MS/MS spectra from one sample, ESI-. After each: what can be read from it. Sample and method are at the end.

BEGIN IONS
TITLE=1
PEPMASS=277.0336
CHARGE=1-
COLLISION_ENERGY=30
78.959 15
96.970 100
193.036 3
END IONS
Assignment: Ion formula C6H14O10P-; adduct and structure open. Class: Organic phosphoric acids and derivatives. Observed at 0.8 min.
Ranked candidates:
  30% Xylitol 5-phosphate, O=P(O)(O)OCC(O)C(O)C(O)CO as [M+HCOO]-
  8% O=P(O)(O)OC(O)C(O)C(O)C(O)C(O)CO as [M-H]-
  62% none of these
Fragment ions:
  78.959: O3P-
  96.970: H2O4P-

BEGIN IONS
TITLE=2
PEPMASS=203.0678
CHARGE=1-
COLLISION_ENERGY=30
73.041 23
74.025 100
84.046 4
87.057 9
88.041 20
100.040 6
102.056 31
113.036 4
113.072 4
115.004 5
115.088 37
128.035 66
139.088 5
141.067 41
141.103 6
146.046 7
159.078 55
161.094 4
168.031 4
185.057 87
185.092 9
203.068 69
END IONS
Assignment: Likely glycyl-glutamate, NCC(=O)NC(CCC(=O)O)C(=O)O or a close isomer (C7H12N2O5, [M-H]-). Class: Carboxylic acids and derivatives. Observed at 0.8 min.
Ranked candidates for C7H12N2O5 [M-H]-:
  76% glycyl-glutamate, NCC(=O)NC(CCC(=O)O)C(=O)O
  24% none of these
Fragment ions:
  73.041: C2H5N2O-
  74.025: C2H4NO2-
  84.046: C4H6NO-
  87.057: C3H7N2O-
  88.041: C3H6NO2-
  100.040: C4H6NO2-
  102.056: C4H8NO2-
  113.036: C4H5N2O2- (loss of C3H6O3)
  115.004: C4H3O4- (loss of C3H8N2O)
  115.088: C5H11N2O- (loss of C2O4)
  128.035: C5H6NO3- (loss of C2H5NO2)
  141.067: C6H9N2O2- (loss of CH2O3)
  146.046: C5H8NO4- (loss of C2H3NO)
  159.078: C6H11N2O3- (loss of CO2)
  185.057: C7H9N2O4- (loss of H2O)
  203.068: C7H11N2O5- (precursor)

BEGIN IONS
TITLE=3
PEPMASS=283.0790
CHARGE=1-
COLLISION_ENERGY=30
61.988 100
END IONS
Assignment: Tentative composition C8H15N2O9-. A better scan would help confirm this. Observed at 0.8 min.

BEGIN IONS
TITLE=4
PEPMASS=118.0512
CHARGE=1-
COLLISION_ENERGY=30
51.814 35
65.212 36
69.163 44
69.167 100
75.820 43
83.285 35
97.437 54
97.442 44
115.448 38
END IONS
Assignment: Ion formula C4H8NO3-; adduct and structure open. A better scan would help confirm this. Some main peaks are unassigned, so the spectrum may be mixed. Observed at 0.8 min.

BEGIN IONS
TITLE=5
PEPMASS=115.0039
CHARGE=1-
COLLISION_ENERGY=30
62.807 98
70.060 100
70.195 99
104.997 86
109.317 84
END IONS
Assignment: Ion formula C4H3O4-; adduct and structure open. Possibly formed in the source. Some main peaks are unassigned, so the spectrum may be mixed. Observed at 0.9 min.

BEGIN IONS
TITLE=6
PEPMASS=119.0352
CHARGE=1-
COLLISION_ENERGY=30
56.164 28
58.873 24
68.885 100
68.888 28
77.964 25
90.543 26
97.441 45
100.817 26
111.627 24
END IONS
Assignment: Ion formula C4H7O4-; adduct and structure open. Some main peaks are unassigned, so the spectrum may be mixed. Observed at 0.9 min.

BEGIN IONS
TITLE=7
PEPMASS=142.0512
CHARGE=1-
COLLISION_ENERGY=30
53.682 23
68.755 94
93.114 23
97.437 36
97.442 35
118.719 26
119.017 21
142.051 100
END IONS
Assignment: Ion formula C6H8NO3-; adduct and structure open. A better scan would help confirm this. Some main peaks are unassigned, so the spectrum may be mixed. Observed at 0.9 min.

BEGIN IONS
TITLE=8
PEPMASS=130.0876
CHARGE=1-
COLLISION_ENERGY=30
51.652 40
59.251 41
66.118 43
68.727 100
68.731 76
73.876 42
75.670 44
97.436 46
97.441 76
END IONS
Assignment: Ion formula C6H12NO2-; adduct and structure open. A better scan would help confirm this. Some main peaks are unassigned, so the spectrum may be mixed. Observed at 0.9 min.

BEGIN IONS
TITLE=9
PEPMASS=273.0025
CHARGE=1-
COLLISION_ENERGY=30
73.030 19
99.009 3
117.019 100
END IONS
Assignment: Formula candidates: C6H10O10P- (score 0.76, explains 88%); C9H9N2O4S2- (score 0.10, explains 94%). Top candidate: [M-H]- of C6H11O10P. Assuming C6H10O10P-: fragment formulas: 117.019 C4H5O4-, 73.030 C3H5O2-. Observed at 0.9 min.

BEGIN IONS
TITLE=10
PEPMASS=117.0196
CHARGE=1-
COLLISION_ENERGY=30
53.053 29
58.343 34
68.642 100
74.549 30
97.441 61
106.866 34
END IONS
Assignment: Ion formula C4H5O4-; adduct and structure open. Another ion of the same compound would help confirm this. Some main peaks are unassigned, so the spectrum may be mixed. Observed at 0.9 min.

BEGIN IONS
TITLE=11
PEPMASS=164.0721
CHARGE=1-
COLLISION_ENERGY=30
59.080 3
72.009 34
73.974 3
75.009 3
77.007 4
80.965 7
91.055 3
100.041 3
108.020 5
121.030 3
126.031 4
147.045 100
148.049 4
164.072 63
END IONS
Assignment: [M-H]- of C9H11NO2; best candidate, uncertain: Phenylalanine, NC(Cc1ccccc1)C(=O)O. Class: Carboxylic acids and derivatives. Observed at 1.0 min.
Ranked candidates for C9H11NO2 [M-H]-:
  51% Phenylalanine, NC(Cc1ccccc1)C(=O)O
  49% none of these
Fragment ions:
  72.009: C2H2NO2- (loss of C7H8)
  147.045: C9H7O2- (loss of NH3)
  164.072: C9H10NO2- (precursor)

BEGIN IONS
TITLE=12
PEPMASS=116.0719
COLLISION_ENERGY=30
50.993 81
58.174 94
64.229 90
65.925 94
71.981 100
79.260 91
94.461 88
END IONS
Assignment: Ion formula C5H10NO2-; adduct and structure open. Some main peaks are unassigned, so the spectrum may be mixed. Observed at 1.0 min.

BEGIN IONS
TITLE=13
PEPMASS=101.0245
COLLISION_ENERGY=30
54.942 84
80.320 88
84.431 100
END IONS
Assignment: Ion formula C4H5O3-; adduct and structure open. A better scan would help confirm this. Some main peaks are unassigned, so the spectrum may be mixed. Observed at 1.0 min.

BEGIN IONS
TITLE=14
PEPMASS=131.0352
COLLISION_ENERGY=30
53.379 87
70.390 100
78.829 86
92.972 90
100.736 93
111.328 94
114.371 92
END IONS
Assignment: Ion formula C5H7O4-; adduct and structure open. A better scan would help confirm this. Some main peaks are unassigned, so the spectrum may be mixed. Observed at 1.0 min.

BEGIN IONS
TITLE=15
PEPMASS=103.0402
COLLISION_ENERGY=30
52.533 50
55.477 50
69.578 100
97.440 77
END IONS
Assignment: Ion formula C4H7O3-; adduct and structure open. A better scan would help confirm this. Some main peaks are unassigned, so the spectrum may be mixed. Observed at 1.0 min.

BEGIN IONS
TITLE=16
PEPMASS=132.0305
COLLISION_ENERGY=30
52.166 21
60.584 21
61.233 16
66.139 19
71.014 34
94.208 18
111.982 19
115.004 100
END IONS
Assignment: Tentatively Aspartic acid, NC(CC(=O)O)C(=O)O or a related isomer (C4H7NO4, [M-H]-). Observed at 1.0 min.
Ranked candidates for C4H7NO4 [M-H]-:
  48% Aspartic acid, NC(CC(=O)O)C(=O)O
  8% 2-amino-2-hydroxy-4-oxobutanoic acid, NC(O)(CC=O)C(=O)O
  44% none of these
Fragment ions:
  71.014: C3H3O2- (loss of CH3NO2)
  115.004: C4H3O4- (loss of NH3)

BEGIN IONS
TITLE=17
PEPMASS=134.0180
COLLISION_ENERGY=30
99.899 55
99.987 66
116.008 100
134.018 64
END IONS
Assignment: Ion formula C4H5O5-; adduct and structure open. What was isolated is the M+1 isotope of that ion. Observed at 1.0 min.

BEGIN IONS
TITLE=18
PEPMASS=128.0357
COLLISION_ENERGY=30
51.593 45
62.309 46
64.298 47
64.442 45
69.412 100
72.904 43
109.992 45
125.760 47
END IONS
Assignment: Ion formula C5H6NO3-; adduct and structure open. A better scan would help confirm this. Some main peaks are unassigned, so the spectrum may be mixed. Observed at 1.1 min.

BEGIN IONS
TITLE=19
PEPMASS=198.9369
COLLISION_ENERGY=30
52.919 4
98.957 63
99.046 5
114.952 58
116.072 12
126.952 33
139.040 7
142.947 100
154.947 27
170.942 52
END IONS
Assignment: Reads as inorganic or metal-containing ion. Observed at 1.1 min.

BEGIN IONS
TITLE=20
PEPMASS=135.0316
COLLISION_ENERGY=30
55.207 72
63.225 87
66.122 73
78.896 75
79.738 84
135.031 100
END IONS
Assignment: Ion formula C5H3N4O-; adduct and structure open. A better scan would help confirm this. Some main peaks are unassigned, so the spectrum may be mixed. Observed at 1.1 min.

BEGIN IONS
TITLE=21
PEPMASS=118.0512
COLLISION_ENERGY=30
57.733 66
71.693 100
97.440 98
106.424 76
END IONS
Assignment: Ion formula C4H8NO3-; adduct and structure open. A better scan would help confirm this. Some main peaks are unassigned, so the spectrum may be mixed. The spectrum may be mixed. Observed at 1.1 min.

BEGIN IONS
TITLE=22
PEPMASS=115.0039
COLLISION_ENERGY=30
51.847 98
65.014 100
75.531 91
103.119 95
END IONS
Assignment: Ion formula C4H3O4-; adduct and structure open. Another ion of the same compound would help confirm this. Some main peaks are unassigned, so the spectrum may be mixed. Observed at 1.1 min.

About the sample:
MS platform: Thermo Scientific Q Exactive Plus
